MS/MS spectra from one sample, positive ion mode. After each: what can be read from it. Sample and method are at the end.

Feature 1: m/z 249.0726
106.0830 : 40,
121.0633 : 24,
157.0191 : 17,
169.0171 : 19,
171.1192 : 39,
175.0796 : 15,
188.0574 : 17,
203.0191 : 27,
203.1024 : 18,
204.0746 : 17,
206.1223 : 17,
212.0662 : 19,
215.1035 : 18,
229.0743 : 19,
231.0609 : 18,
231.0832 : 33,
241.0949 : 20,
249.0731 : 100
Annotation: The ion is C11H14NaO5+. This ion alone may not settle the call. Much of the strong signal is not assigned to this ion. It comes off at 127 s.

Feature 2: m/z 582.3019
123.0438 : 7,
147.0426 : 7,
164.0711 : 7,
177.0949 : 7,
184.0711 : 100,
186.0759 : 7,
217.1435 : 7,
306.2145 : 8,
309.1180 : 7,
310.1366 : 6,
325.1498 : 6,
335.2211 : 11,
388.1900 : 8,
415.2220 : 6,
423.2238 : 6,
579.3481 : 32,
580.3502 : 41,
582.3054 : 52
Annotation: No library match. No confident formula. Fragments with one fitting formula: 123.0438 C7H7O2+. It comes off at 224 s.

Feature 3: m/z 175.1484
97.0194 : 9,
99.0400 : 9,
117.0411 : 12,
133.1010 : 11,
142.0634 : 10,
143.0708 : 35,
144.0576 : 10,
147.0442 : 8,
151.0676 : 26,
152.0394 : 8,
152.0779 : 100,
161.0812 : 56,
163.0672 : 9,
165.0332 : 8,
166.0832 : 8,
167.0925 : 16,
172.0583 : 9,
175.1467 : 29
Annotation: The ion is C13H19+. This scan alone may not settle the call. Much of the strong signal is not assigned to this ion. It comes off at 225 s.

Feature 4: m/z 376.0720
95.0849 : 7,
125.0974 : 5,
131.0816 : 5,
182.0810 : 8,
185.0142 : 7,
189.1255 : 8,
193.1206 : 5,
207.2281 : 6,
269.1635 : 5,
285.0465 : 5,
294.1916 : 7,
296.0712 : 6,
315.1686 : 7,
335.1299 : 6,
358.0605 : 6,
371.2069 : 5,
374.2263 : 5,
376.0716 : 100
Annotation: The ion is C18H15N3NaO3S+. This ion alone may not settle the call. It comes off at 246 s.

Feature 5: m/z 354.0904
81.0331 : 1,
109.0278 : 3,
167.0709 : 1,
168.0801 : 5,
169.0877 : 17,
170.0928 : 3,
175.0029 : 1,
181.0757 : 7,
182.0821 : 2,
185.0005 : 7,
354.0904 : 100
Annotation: Main product ions: 185.0005 C6H5N2O3S+, 181.0757 C12H9N2+, 167.0709 C9H11O3+, 109.0278 C6H5O2+. Tentatively 3-[(4-anilinophenyl)diazenyl]benzene-1-sulfonic acid, O=S(=O)(O)c1cccc(N=Nc2ccc(Nc3ccccc3)cc2)c1 or a related isomer (C18H15N3O3S, [M+H]+). Estimated probability 0.51. It comes off at 247 s.
Possible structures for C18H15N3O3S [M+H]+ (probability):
  3-[(4-anilinophenyl)diazenyl]benzene-1-sulfonic acid, O=S(=O)(O)c1cccc(N=Nc2ccc(Nc3ccccc3)cc2)c1 34%
  4-[(4-anilinophenyl)diazenyl]benzenesulfonic acid, O=S(=O)(O)c1ccc(N=Nc2ccc(Nc3ccccc3)cc2)cc1 34%
  none of these 32%

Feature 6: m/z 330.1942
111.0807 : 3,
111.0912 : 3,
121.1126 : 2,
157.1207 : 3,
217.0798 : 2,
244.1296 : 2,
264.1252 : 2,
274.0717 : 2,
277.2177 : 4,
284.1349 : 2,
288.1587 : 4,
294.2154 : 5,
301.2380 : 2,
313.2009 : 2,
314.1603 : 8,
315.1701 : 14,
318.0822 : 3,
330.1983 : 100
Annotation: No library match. No confident formula. Fragments with one fitting formula: 111.0912 C6H11N2+, 111.0807 C7H11O+. It comes off at 261 s.

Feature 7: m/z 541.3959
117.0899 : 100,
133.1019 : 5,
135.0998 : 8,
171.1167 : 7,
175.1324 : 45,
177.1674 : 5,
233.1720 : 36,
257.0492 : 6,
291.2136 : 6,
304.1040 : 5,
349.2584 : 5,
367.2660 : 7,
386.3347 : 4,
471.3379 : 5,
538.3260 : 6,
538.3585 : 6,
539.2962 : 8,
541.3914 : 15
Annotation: Assigned ions: 175.1324 C9H19O3+, 171.1167 C13H15+, 133.1019 C10H13+, 117.0899 C6H13O2+. Likely PPG (9), CC(O)COC(C)COC(C)COC(C)COC(C)COC(C)COC(C)COC(C)COC(C)CO (C27H56O10, [M+H]+). Class: Organooxygen compounds. Estimated probability 0.83. It comes off at 272 s.
Possible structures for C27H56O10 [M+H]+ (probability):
  PPG (9), CC(O)COC(C)COC(C)COC(C)COC(C)COC(C)COC(C)COC(C)COC(C)CO 83%
  none of these 17%

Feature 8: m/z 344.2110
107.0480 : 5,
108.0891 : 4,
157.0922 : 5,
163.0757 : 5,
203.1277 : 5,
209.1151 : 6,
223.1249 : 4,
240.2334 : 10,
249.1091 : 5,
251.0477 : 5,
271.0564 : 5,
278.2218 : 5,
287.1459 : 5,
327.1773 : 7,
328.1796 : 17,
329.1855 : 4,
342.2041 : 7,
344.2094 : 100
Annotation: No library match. No confident formula. It comes off at 273 s.

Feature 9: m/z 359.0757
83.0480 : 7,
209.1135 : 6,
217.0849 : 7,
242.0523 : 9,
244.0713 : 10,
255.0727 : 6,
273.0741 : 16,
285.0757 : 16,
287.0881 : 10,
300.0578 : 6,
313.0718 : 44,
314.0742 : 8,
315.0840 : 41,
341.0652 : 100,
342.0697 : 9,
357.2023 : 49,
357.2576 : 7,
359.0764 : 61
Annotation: C18H15O8+; most likely C18H14O8 as [M+H]+. No structure assigned. It comes off at 292 s.

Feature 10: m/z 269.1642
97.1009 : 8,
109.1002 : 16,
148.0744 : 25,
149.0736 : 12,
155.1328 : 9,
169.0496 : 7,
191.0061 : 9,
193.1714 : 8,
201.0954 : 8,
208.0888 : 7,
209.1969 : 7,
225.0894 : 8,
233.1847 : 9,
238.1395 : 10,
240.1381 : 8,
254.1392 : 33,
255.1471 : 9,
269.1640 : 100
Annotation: Ion formula probably C17H21N2O+. It comes off at 302 s.

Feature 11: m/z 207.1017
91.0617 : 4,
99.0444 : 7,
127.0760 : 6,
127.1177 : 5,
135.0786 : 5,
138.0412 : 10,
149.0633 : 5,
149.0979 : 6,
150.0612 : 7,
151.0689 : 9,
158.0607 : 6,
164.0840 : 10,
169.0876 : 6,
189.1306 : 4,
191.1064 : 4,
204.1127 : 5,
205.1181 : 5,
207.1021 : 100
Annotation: Ion formula probably C12H15O3+. The call may need more than this one scan. It comes off at 325 s.

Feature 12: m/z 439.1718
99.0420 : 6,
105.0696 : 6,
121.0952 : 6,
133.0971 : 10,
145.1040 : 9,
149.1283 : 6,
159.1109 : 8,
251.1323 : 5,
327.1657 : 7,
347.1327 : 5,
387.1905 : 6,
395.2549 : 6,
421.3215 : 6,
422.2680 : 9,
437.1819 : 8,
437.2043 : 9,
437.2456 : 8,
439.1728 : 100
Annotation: Ion formula probably C23H28NaO7+. This ion alone may not settle the call. It comes off at 328 s.

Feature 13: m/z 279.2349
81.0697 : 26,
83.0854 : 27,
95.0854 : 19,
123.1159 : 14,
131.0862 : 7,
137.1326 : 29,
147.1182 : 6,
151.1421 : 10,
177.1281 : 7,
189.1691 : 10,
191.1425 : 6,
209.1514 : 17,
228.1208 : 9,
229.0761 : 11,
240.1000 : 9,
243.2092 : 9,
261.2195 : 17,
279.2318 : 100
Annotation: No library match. No confident formula. It comes off at 345 s.

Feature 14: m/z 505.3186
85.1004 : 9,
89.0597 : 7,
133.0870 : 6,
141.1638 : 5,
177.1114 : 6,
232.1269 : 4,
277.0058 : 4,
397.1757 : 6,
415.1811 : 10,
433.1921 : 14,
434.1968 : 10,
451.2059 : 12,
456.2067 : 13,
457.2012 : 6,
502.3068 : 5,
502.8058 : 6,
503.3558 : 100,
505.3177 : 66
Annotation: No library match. No confident formula. Fragments with one fitting formula: 141.1638 C10H21+, 89.0597 C4H9O2+, 85.1004 C6H13+. It comes off at 359 s.

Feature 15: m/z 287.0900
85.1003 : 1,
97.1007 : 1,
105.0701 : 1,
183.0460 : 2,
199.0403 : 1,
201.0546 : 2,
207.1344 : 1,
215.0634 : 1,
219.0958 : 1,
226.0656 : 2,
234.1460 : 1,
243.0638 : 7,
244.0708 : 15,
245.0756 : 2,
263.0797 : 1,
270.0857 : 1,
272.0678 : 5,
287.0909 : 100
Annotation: The ion is C16H15O5+. This scan alone may not settle the call. It comes off at 366 s.

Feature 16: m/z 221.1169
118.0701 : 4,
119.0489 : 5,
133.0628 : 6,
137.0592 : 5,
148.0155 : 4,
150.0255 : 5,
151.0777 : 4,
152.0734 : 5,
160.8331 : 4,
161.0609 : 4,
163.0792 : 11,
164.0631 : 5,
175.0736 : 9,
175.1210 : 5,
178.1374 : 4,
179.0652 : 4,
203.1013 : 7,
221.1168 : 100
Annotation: Ion formula probably C13H17O3+. It comes off at 371 s.

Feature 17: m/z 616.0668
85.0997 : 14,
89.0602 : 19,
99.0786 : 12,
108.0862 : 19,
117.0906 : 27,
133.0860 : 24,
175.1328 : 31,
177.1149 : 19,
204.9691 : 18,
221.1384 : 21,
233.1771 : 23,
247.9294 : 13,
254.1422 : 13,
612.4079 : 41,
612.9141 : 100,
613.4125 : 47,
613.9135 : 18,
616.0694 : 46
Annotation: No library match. No confident formula. Fragments with one fitting formula: 133.0860 C6H13O3+, 89.0602 C4H9O2+. It comes off at 433 s.

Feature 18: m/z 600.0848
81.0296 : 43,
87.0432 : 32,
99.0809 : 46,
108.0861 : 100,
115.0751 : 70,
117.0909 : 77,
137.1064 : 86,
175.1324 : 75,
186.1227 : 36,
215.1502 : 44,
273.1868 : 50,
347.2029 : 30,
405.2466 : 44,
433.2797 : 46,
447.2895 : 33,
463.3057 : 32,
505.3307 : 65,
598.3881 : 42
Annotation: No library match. No confident formula. Fragments with one fitting formula: 137.1064 C8H13N2+, 117.0909 C6H13O2+, 115.0751 C6H11O2+. It comes off at 508 s.

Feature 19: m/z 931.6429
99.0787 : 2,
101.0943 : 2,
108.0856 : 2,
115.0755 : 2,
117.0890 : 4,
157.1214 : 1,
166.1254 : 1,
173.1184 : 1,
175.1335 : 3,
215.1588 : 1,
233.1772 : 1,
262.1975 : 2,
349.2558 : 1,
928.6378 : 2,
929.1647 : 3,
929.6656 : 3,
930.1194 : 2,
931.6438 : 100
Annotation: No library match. No confident formula. Fragments with one fitting formula: 115.0755 C6H11O2+. It comes off at 548 s.

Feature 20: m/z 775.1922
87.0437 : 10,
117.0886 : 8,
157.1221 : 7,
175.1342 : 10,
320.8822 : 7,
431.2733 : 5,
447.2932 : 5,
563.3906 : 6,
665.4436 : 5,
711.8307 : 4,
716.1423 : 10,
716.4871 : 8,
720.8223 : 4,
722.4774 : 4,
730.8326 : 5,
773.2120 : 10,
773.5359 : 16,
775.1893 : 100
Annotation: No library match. No confident formula. Fragments with one fitting formula: 157.1221 C9H17O2+, 87.0437 C4H7O2+. It comes off at 567 s.

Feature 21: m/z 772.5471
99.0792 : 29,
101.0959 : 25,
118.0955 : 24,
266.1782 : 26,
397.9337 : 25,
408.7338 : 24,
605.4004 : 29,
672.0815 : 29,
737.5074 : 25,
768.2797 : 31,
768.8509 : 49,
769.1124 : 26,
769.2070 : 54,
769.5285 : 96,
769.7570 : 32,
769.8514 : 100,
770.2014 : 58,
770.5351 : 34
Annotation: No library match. No confident formula. Neutral losses: H2O + NH3 to 737.5074. Fragments with one fitting formula: 101.0959 C6H13O+. It comes off at 620 s.
